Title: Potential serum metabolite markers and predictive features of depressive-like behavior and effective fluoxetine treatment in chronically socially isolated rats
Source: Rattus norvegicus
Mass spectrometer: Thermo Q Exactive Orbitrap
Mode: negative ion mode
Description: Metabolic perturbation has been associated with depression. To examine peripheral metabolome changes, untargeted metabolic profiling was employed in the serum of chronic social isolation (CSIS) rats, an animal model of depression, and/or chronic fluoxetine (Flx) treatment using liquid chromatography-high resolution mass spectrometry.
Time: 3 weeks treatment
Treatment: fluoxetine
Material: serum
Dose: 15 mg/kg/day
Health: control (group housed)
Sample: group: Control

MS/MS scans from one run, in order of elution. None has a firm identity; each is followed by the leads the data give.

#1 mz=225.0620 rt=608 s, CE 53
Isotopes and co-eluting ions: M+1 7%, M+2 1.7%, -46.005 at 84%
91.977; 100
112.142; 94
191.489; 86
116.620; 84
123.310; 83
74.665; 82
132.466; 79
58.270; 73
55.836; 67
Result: Ion formula probably C8H9N4O4-. This ion alone may not settle the call. Some main peaks are unassigned, so the spectrum may be mixed.

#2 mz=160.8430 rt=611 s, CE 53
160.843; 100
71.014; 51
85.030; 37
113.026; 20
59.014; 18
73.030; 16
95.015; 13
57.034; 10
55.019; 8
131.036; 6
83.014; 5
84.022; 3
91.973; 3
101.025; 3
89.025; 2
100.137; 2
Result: Formula: undetermined. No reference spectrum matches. The spectrum may be mixed.

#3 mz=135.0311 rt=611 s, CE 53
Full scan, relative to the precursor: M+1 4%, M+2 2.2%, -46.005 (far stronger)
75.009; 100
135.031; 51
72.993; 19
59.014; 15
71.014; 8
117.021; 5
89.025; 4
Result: Formula: undetermined. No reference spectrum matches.

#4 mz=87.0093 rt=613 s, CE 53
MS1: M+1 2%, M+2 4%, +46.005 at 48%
87.009; 100 (C3H3O3- (precursor))
72.993; 11 (C2HO3- (CH2 lost))
59.014; 7 (C2H3O2- (CO lost))
77.723; 4
58.173; 4
60.698; 3
51.254; 3
Result: Ion formula probably C3H3O3-.
Chance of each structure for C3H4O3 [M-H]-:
0.10 Pyruvic acid, CC(=O)C(=O)O
0.03 1,4-dioxaspiro[2.2]pentan-2-ol, OC1OC12CO2
0.87 not listed

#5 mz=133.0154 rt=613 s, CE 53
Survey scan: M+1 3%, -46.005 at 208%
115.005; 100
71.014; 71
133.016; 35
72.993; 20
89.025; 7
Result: Losses from the precursor: H2O to 115.005. Formula: undetermined. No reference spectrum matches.

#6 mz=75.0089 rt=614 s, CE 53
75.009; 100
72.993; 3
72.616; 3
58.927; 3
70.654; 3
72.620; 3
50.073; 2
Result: Ion formula probably C2H3O3-.

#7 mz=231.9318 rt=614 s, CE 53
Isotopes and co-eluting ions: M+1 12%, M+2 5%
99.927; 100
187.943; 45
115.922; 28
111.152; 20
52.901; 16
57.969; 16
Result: Likely inorganic or metal-containing ion.

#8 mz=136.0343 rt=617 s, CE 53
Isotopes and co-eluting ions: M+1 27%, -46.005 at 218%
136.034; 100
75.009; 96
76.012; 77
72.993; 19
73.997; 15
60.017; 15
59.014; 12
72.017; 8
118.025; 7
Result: Formula: undetermined. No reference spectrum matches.

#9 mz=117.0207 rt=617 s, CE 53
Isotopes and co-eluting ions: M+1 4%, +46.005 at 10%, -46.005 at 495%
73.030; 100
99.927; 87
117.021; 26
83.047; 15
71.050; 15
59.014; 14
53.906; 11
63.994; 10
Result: Formula: undetermined. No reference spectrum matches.

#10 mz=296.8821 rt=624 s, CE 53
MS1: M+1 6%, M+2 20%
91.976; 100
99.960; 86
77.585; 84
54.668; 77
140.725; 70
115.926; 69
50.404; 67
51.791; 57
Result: Likely inorganic or metal-containing ion. A better scan would help confirm this.

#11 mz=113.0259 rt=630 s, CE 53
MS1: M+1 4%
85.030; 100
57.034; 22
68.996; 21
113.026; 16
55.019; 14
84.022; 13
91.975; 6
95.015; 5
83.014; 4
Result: Formula: undetermined. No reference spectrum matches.

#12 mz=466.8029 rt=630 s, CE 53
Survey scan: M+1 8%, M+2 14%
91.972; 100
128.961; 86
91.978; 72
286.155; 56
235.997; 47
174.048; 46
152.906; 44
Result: Likely inorganic or metal-containing ion.

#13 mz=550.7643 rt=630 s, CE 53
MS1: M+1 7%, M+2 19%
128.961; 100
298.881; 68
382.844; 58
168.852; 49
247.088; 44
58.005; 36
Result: Likely inorganic or metal-containing ion.

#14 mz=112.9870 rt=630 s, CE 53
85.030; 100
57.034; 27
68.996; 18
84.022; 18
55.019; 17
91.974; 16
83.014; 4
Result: Formula: undetermined. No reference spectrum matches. The spectrum may be mixed.

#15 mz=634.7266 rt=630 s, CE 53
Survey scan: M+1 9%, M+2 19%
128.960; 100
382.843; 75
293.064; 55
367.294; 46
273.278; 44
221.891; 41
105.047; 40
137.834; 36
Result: Likely inorganic or metal-containing ion. A better scan would help confirm this.
